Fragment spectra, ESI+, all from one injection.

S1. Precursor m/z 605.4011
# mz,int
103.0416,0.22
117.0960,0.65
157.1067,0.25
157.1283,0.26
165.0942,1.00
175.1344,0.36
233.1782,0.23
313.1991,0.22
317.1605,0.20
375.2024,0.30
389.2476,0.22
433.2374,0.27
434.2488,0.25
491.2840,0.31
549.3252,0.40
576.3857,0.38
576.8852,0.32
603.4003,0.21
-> No annotation. tR 7.9 min.

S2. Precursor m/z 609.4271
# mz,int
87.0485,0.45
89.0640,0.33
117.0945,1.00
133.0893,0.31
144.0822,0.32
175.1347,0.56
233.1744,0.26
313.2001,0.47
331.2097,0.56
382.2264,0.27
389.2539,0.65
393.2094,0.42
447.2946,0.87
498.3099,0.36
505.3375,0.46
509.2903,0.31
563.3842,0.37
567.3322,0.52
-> Precursor loses C2H6O to 563.3842. tR 8.7 min.

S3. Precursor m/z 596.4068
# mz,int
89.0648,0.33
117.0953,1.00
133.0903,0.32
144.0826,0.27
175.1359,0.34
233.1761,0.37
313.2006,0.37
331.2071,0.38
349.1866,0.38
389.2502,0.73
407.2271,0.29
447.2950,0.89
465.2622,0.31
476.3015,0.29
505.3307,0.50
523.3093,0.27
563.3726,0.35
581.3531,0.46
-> No confident match or formula. tR 8.7 min.

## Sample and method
Source: Mus musculus
Instrument: impact
Preparation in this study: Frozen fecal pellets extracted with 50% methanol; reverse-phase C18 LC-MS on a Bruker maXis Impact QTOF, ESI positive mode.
Sample metadata: latitude and longitude as deposited: 32.84 N, 117.26 W; infection phase: post; time: day 90 post-infection; health: Chagas disease (infected); extract: 50% methanol; material: feces; treatment: Trypanosoma cruzi infection (CL+Luc); method: LC-MS C18 positive ESI, maXis Impact
MassIVE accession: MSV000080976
